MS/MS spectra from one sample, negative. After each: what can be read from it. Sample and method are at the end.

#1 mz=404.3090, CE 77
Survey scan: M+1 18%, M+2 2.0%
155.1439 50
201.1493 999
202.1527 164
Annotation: Ion formula C22H43O6-; adduct and structure open. The selected precursor is its M+1 isotope peak. tR 243 s.

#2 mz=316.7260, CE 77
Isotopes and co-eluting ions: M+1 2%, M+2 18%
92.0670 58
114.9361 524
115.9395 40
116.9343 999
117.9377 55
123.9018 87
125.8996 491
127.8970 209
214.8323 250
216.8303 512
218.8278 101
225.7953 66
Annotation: Reads as inorganic or metal-containing ion. tR 247 s.

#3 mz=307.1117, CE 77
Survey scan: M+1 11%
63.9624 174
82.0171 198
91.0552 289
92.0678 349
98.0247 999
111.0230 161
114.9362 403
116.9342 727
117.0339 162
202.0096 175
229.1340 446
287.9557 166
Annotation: Tentative composition C15H19N2O3S-. The call may need more than this one scan. tR 250 s.
Assigned peaks: 82.0171: C3H2N2O-•; 91.0552: C7H7-; 98.0247: C4H4NO2-; 117.0339: C8H5O-; 202.0096: C11H6O2S-•; 229.1340: C14H17N2O- loss of CH2O2S
Ranked candidates for C15H20N2O3S [M-H]-: 0.38 benzylpenilloic acid, CC1(C)SC(CNC(=O)Cc2ccccc2)NC1C(=O)O; 0.62 not listed

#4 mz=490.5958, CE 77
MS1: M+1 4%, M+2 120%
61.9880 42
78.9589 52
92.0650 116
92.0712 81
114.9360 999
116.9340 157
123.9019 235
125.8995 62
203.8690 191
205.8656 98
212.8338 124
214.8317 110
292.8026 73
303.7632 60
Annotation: Reads as inorganic or metal-containing ion. tR 252 s.

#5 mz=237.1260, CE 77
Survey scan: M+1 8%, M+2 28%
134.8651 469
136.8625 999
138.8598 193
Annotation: Ion formula C11H22ClO3-; adduct and structure open. Another ion of the same compound would help confirm this. Some main peaks are unassigned, so the spectrum may be mixed. tR 242 s.

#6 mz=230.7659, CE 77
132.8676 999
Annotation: Reads as inorganic or metal-containing ion. tR 246 s.

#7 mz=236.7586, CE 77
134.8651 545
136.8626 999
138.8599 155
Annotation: Reads as inorganic or metal-containing ion. The spectrum may be mixed. tR 251 s.

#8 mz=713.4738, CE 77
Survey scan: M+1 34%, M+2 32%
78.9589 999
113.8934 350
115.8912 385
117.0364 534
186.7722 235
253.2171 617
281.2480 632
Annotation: Tentative formulas, best first: C39H70O9P- (52% of fragment height). tR 249 s.

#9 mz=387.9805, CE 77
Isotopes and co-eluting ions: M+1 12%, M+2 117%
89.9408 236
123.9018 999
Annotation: Reads as inorganic or metal-containing ion. tR 255 s.

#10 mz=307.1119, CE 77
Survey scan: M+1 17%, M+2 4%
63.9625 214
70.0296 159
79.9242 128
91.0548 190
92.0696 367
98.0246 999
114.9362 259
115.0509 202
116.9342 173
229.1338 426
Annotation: Tentative composition C15H19N2O3S-. The call may need more than this one scan. tR 247 s.
Assigned peaks: 70.0296: C3H4NO-; 91.0548: C7H7-; 98.0246: C4H4NO2-; 115.0509: C4H7N2O2-; 229.1338: C14H17N2O- loss of CH2O2S
Ranked candidates for C15H20N2O3S [M-H]-: 0.44 benzylpenilloic acid, CC1(C)SC(CNC(=O)Cc2ccccc2)NC1C(=O)O; 0.56 not listed

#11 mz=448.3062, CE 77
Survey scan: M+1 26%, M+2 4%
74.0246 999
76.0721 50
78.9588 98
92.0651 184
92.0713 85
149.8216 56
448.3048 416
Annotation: [M-H]- of C26H43NO5; best candidate, uncertain: glycodeoxycholic acid, CC(CCC(=O)NCC(=O)O)C1CCC2C3CCC4CC(O)CCC4(C)C3CC(O)C12C. tR 252 s.
Assigned peaks: 74.0246: C2H4NO2-; 92.0713: C3H10NO2-; 448.3048: precursor
Ranked candidates for C26H43NO5 [M-H]-: 0.56 glycodeoxycholic acid, CC(CCC(=O)NCC(=O)O)C1CCC2C3CCC4CC(O)CCC4(C)C3CC(O)C12C; 0.08 Glycohyodeoxycholic acid, CC(CCC(=O)NCC(=O)O)C1CCC2C3CC(O)C4CC(O)CCC4(C)C3CCC12C; 0.36 not listed

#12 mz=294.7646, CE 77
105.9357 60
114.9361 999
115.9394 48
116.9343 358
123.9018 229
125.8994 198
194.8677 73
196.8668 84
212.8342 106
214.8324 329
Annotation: Reads as inorganic or metal-containing ion. tR 255 s.

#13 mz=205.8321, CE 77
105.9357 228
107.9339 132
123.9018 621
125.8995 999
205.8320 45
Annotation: Reads as inorganic or metal-containing ion. tR 254 s.

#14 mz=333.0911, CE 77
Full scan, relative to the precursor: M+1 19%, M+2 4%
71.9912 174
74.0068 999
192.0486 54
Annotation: Likely Penicillin G, CC1(C)SC2C(NC(=O)Cc3ccccc3)C(=O)N2C1C(=O)O or a close isomer (C16H18N2O4S, [M-H]-). Likely class: Peptidomimetics. tR 251 s.
Assigned peaks: 71.9912: C2H2NS-; 74.0068: C2H4NS-; 192.0486: C10H10NOS-
Ranked candidates for C16H18N2O4S [M-H]-: 0.89 Penicillin G, CC1(C)SC2C(NC(=O)Cc3ccccc3)C(=O)N2C1C(=O)O; 0.11 not listed

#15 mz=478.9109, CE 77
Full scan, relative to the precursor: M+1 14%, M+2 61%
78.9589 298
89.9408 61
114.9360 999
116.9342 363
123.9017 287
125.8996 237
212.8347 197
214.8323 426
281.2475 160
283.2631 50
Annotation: Reads as inorganic or metal-containing ion. tR 239 s.

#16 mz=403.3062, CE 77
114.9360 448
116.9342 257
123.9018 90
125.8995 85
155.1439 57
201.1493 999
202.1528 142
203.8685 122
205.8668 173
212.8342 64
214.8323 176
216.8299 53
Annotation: Ion formula C22H43O6-; adduct and structure open. Some main peaks are unassigned, so the spectrum may be mixed. The spectrum may be mixed. tR 239 s.

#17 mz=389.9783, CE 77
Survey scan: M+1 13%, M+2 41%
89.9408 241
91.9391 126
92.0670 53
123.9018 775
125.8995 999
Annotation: Reads as inorganic or metal-containing ion. tR 255 s.

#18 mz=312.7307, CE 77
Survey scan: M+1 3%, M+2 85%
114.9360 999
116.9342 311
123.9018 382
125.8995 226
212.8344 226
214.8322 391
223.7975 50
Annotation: Reads as inorganic or metal-containing ion. tR 247 s.

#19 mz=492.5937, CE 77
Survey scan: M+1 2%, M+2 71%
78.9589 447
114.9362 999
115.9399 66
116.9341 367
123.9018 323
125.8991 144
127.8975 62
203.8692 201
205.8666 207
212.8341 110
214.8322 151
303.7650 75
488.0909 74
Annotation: Reads as inorganic or metal-containing ion. tR 248 s.

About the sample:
Instrument: Thermo Q Exactive Orbitrap
Study design: Ovarian cancer cell lines OVCAR-5 and CaOV3 and their carboplatin-resistant derivatives were compared by untargeted metabolomics to find features of chemoresistance. Media-only controls, extraction blanks and pooled QCs were also run.
Sample: method: MS/MS negative mode; run type: pooled QC; material: Cultured cells; chromatography: HILIC; SeQuant ZIC-pHILIC (150 x 4.2 mm, 5 um)
Study: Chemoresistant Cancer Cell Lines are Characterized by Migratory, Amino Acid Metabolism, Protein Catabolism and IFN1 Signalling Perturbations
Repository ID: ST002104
